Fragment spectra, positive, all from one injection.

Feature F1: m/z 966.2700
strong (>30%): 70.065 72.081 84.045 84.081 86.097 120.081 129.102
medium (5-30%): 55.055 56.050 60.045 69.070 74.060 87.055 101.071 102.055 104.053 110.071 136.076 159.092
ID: By mass alone: 159.092 C10H11N2+, 136.076 C8H10NO+, 129.102 C6H13N2O+, 120.081 C8H10N+, 110.071 C5H8N3+, 102.055 C4H8NO2+, 101.071 C4H9N2O+, 87.055 C3H7N2O+, 86.097 C5H12N+, 84.081 C5H10N+, 84.045 C4H6NO+, 74.060 C3H8NO+, 72.081 C4H10N+, 70.065 C4H8N+, 69.070 C5H9+, 60.045 C2H6NO+, 56.050 C3H6N+, 55.055 C4H7+. Possible markers: 136.076 (tyrosine immonium), 120.081 (phenylalanine immonium), 110.071 (histidine immonium). Formula: undetermined. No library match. It comes off at 4.8 min.

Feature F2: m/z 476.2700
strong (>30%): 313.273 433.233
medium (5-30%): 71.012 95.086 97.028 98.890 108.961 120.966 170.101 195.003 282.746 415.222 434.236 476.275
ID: By mass alone: 97.028 C5H5O2+, 95.086 C7H11+. Formula: undetermined. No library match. It comes off at 6.2 min.

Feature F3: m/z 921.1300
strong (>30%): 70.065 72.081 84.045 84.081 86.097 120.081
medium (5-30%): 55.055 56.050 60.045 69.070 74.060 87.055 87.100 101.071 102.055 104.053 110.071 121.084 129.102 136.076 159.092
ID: By mass alone: 159.092 C10H11N2+, 136.076 C8H10NO+, 129.102 C6H13N2O+, 120.081 C8H10N+, 110.071 C5H8N3+, 102.055 C4H8NO2+, 101.071 C4H9N2O+, 87.055 C3H7N2O+, 86.097 C5H12N+, 84.081 C5H10N+, 84.045 C4H6NO+, 74.060 C3H8NO+, 72.081 C4H10N+, 70.065 C4H8N+, 69.070 C5H9+, 60.045 C2H6NO+, 56.050 C3H6N+, 55.055 C4H7+. Possible markers: 136.076 (tyrosine immonium), 120.081 (phenylalanine immonium), 110.071 (histidine immonium). Formula: undetermined. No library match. It comes off at 4.9 min.

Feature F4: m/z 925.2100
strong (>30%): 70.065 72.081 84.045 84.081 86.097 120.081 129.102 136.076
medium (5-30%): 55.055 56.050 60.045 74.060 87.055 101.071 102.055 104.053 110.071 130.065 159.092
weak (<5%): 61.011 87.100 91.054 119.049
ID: By mass alone: 159.092 C10H11N2+, 136.076 C8H10NO+, 130.065 C9H8N+, 129.102 C6H13N2O+, 120.081 C8H10N+, 110.071 C5H8N3+, 102.055 C4H8NO2+, 101.071 C4H9N2O+, 87.055 C3H7N2O+, 86.097 C5H12N+, 84.081 C5H10N+, 84.045 C4H6NO+, 74.060 C3H8NO+, 72.081 C4H10N+, 70.065 C4H8N+, 60.045 C2H6NO+, 56.050 C3H6N+, 55.055 C4H7+. Possible markers: 136.076 (tyrosine immonium), 120.081 (phenylalanine immonium), 110.071 (histidine immonium). Formula: undetermined. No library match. It comes off at 5.1 min.

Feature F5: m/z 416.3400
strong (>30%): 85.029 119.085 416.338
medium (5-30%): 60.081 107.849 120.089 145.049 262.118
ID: By mass alone: 119.085 C9H11+, 85.029 C4H5O2+, 60.081 C3H10N+. Possible markers: 85.029 (the acylcarnitine marker). Formula: undetermined. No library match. It comes off at 5.9 min.

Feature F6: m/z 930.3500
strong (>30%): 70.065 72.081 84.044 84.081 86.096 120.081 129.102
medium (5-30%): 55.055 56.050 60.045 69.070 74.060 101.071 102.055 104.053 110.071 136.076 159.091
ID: By mass alone: 159.091 C10H11N2+, 136.076 C8H10NO+, 129.102 C6H13N2O+, 120.081 C8H10N+, 110.071 C5H8N3+, 102.055 C4H8NO2+, 101.071 C4H9N2O+, 86.096 C5H12N+, 84.081 C5H10N+, 84.044 C4H6NO+, 74.060 C3H8NO+, 72.081 C4H10N+, 70.065 C4H8N+, 69.070 C5H9+, 60.045 C2H6NO+, 56.050 C3H6N+, 55.055 C4H7+. Possible markers: 136.076 (tyrosine immonium), 120.081 (phenylalanine immonium), 110.071 (histidine immonium). Formula: undetermined. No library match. It comes off at 5.0 min.

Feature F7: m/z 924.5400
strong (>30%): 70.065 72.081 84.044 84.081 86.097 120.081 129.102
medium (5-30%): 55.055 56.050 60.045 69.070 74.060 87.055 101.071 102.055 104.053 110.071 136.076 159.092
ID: By mass alone: 159.092 C10H11N2+, 136.076 C8H10NO+, 129.102 C6H13N2O+, 120.081 C8H10N+, 110.071 C5H8N3+, 102.055 C4H8NO2+, 101.071 C4H9N2O+, 87.055 C3H7N2O+, 86.097 C5H12N+, 84.081 C5H10N+, 84.044 C4H6NO+, 74.060 C3H8NO+, 72.081 C4H10N+, 70.065 C4H8N+, 69.070 C5H9+, 60.045 C2H6NO+, 56.050 C3H6N+, 55.055 C4H7+. Possible markers: 136.076 (tyrosine immonium), 120.081 (phenylalanine immonium), 110.071 (histidine immonium). Formula: undetermined. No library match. It comes off at 5.0 min.

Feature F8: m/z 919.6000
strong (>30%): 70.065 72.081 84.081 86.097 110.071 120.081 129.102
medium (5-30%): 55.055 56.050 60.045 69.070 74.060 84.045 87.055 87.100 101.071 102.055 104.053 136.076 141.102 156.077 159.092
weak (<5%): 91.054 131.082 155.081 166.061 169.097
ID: By mass alone: 159.092 C10H11N2+, 156.077 C6H10N3O2+, 141.102 C7H13N2O+, 136.076 C8H10NO+, 129.102 C6H13N2O+, 120.081 C8H10N+, 110.071 C5H8N3+, 102.055 C4H8NO2+, 101.071 C4H9N2O+, 87.055 C3H7N2O+, 86.097 C5H12N+, 84.081 C5H10N+, 84.045 C4H6NO+, 74.060 C3H8NO+, 72.081 C4H10N+, 70.065 C4H8N+, 69.070 C5H9+, 60.045 C2H6NO+, 56.050 C3H6N+, 55.055 C4H7+. Possible markers: 136.076 (tyrosine immonium), 120.081 (phenylalanine immonium), 110.071 (histidine immonium). Formula: undetermined. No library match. It comes off at 4.8 min.

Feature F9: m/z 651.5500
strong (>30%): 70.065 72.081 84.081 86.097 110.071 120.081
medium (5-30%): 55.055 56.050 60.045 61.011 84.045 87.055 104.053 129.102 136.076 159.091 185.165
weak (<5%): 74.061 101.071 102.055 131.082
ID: By mass alone: 159.091 C10H11N2+, 136.076 C8H10NO+, 129.102 C6H13N2O+, 120.081 C8H10N+, 110.071 C5H8N3+, 87.055 C3H7N2O+, 86.097 C5H12N+, 84.081 C5H10N+, 84.045 C4H6NO+, 72.081 C4H10N+, 70.065 C4H8N+, 60.045 C2H6NO+, 56.050 C3H6N+, 55.055 C4H7+. Possible markers: 136.076 (tyrosine immonium), 120.081 (phenylalanine immonium), 110.071 (histidine immonium). Formula: undetermined. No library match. It comes off at 4.8 min.

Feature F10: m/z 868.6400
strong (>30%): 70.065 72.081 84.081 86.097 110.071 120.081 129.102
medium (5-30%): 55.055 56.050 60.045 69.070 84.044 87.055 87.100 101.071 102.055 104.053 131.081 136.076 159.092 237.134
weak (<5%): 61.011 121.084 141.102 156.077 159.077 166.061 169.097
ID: By mass alone: 159.092 C10H11N2+, 136.076 C8H10NO+, 131.081 C5H11N2O2+, 129.102 C6H13N2O+, 120.081 C8H10N+, 110.071 C5H8N3+, 102.055 C4H8NO2+, 101.071 C4H9N2O+, 87.055 C3H7N2O+, 86.097 C5H12N+, 84.081 C5H10N+, 84.044 C4H6NO+, 72.081 C4H10N+, 70.065 C4H8N+, 69.070 C5H9+, 60.045 C2H6NO+, 56.050 C3H6N+, 55.055 C4H7+. Possible markers: 136.076 (tyrosine immonium), 120.081 (phenylalanine immonium), 110.071 (histidine immonium). Formula: undetermined. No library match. It comes off at 4.7 min.

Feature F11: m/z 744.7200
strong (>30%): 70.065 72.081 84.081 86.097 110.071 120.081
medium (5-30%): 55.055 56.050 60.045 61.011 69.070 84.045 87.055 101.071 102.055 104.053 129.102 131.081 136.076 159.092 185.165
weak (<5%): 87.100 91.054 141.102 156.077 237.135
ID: By mass alone: 159.092 C10H11N2+, 136.076 C8H10NO+, 131.081 C5H11N2O2+, 129.102 C6H13N2O+, 120.081 C8H10N+, 110.071 C5H8N3+, 102.055 C4H8NO2+, 101.071 C4H9N2O+, 87.055 C3H7N2O+, 86.097 C5H12N+, 84.081 C5H10N+, 84.045 C4H6NO+, 72.081 C4H10N+, 70.065 C4H8N+, 69.070 C5H9+, 60.045 C2H6NO+, 56.050 C3H6N+, 55.055 C4H7+. Possible markers: 136.076 (tyrosine immonium), 120.081 (phenylalanine immonium), 110.071 (histidine immonium). Formula: undetermined. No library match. It comes off at 4.7 min.

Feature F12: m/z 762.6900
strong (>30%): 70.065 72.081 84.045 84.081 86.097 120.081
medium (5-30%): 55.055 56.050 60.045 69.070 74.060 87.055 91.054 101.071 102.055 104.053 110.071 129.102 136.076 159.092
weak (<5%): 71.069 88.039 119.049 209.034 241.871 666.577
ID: By mass alone: 159.092 C10H11N2+, 136.076 C8H10NO+, 129.102 C6H13N2O+, 120.081 C8H10N+, 110.071 C5H8N3+, 102.055 C4H8NO2+, 101.071 C4H9N2O+, 91.054 C7H7+, 87.055 C3H7N2O+, 86.097 C5H12N+, 84.081 C5H10N+, 84.045 C4H6NO+, 74.060 C3H8NO+, 72.081 C4H10N+, 70.065 C4H8N+, 69.070 C5H9+, 60.045 C2H6NO+, 56.050 C3H6N+, 55.055 C4H7+. Possible markers: 136.076 (tyrosine immonium), 120.081 (phenylalanine immonium), 86.097 (leucine or isoleucine immonium). Formula: undetermined. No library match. It comes off at 5.2 min.

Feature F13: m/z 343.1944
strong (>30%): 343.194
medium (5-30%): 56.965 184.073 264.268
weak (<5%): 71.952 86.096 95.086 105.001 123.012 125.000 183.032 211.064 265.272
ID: By mass alone: 95.086 C7H11+, 86.096 C5H12N+. Formula: undetermined. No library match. It comes off at 7.8 min.

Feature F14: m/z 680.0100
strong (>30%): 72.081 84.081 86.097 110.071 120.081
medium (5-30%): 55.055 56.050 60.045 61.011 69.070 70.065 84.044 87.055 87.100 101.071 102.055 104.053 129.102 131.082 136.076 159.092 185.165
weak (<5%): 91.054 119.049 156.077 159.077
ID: By mass alone: 159.092 C10H11N2+, 136.076 C8H10NO+, 131.082 C5H11N2O2+, 129.102 C6H13N2O+, 120.081 C8H10N+, 110.071 C5H8N3+, 102.055 C4H8NO2+, 101.071 C4H9N2O+, 87.055 C3H7N2O+, 86.097 C5H12N+, 84.081 C5H10N+, 84.044 C4H6NO+, 72.081 C4H10N+, 70.065 C4H8N+, 69.070 C5H9+, 60.045 C2H6NO+, 56.050 C3H6N+, 55.055 C4H7+. Possible markers: 136.076 (tyrosine immonium), 120.081 (phenylalanine immonium), 110.071 (histidine immonium). Formula: undetermined. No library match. It comes off at 4.7 min.

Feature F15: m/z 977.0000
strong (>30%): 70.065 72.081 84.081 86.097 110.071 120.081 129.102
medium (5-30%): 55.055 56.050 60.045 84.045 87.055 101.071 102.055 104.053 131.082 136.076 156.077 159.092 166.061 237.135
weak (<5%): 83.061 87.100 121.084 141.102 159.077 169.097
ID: By mass alone: 159.092 C10H11N2+, 156.077 C6H10N3O2+, 136.076 C8H10NO+, 131.082 C5H11N2O2+, 129.102 C6H13N2O+, 120.081 C8H10N+, 110.071 C5H8N3+, 102.055 C4H8NO2+, 101.071 C4H9N2O+, 87.055 C3H7N2O+, 86.097 C5H12N+, 84.081 C5H10N+, 84.045 C4H6NO+, 72.081 C4H10N+, 70.065 C4H8N+, 60.045 C2H6NO+, 56.050 C3H6N+, 55.055 C4H7+. Possible markers: 136.076 (tyrosine immonium), 120.081 (phenylalanine immonium), 110.071 (histidine immonium). Formula: undetermined. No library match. It comes off at 4.7 min.

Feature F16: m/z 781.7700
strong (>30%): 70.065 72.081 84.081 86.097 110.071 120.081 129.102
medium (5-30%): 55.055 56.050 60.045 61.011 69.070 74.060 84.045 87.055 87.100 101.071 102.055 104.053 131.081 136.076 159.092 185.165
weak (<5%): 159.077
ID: By mass alone: 159.092 C10H11N2+, 136.076 C8H10NO+, 131.081 C5H11N2O2+, 129.102 C6H13N2O+, 120.081 C8H10N+, 110.071 C5H8N3+, 102.055 C4H8NO2+, 101.071 C4H9N2O+, 87.055 C3H7N2O+, 86.097 C5H12N+, 84.081 C5H10N+, 84.045 C4H6NO+, 74.060 C3H8NO+, 72.081 C4H10N+, 70.065 C4H8N+, 69.070 C5H9+, 60.045 C2H6NO+, 56.050 C3H6N+, 55.055 C4H7+. Possible markers: 136.076 (tyrosine immonium), 120.081 (phenylalanine immonium), 110.071 (histidine immonium). Formula: undetermined. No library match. It comes off at 4.7 min.

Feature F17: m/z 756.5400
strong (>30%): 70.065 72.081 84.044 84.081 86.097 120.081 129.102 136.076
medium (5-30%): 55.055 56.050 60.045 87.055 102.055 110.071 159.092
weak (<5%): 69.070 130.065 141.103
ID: By mass alone: 159.092 C10H11N2+, 136.076 C8H10NO+, 129.102 C6H13N2O+, 120.081 C8H10N+, 110.071 C5H8N3+, 102.055 C4H8NO2+, 87.055 C3H7N2O+, 86.097 C5H12N+, 84.081 C5H10N+, 84.044 C4H6NO+, 72.081 C4H10N+, 70.065 C4H8N+, 60.045 C2H6NO+, 56.050 C3H6N+, 55.055 C4H7+. Possible markers: 159.092 (tryptophan immonium), 136.076 (tyrosine immonium), 120.081 (phenylalanine immonium). Formula: undetermined. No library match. It comes off at 5.1 min.

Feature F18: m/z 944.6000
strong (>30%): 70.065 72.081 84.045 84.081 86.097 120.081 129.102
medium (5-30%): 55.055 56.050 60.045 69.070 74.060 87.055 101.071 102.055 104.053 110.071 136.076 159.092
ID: By mass alone: 159.092 C10H11N2+, 136.076 C8H10NO+, 129.102 C6H13N2O+, 120.081 C8H10N+, 110.071 C5H8N3+, 102.055 C4H8NO2+, 101.071 C4H9N2O+, 87.055 C3H7N2O+, 86.097 C5H12N+, 84.081 C5H10N+, 84.045 C4H6NO+, 74.060 C3H8NO+, 72.081 C4H10N+, 70.065 C4H8N+, 69.070 C5H9+, 60.045 C2H6NO+, 56.050 C3H6N+, 55.055 C4H7+. Possible markers: 136.076 (tyrosine immonium), 120.081 (phenylalanine immonium), 110.071 (histidine immonium). Formula: undetermined. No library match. It comes off at 4.6 min.

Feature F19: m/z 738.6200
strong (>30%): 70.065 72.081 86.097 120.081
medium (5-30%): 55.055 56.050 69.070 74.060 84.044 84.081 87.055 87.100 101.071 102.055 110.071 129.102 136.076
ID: By mass alone: 136.076 C8H10NO+, 129.102 C6H13N2O+, 120.081 C8H10N+, 110.071 C5H8N3+, 102.055 C4H8NO2+, 101.071 C4H9N2O+, 87.055 C3H7N2O+, 86.097 C5H12N+, 84.081 C5H10N+, 84.044 C4H6NO+, 74.060 C3H8NO+, 72.081 C4H10N+, 70.065 C4H8N+, 69.070 C5H9+, 56.050 C3H6N+, 55.055 C4H7+. Possible markers: 136.076 (tyrosine immonium), 120.081 (phenylalanine immonium), 86.097 (leucine or isoleucine immonium). Formula: undetermined. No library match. It comes off at 4.9 min.

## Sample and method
Sample origin: Mus musculus
Acquired on: Q Exactive
Study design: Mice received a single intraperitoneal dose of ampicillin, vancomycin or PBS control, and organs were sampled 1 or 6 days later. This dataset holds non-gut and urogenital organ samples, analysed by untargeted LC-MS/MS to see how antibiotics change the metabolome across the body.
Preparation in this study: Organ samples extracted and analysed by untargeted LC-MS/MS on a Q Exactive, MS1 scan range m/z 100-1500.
This injection: sex: female
Data set: ABX 3D Mouse Plates 22-28
MassIVE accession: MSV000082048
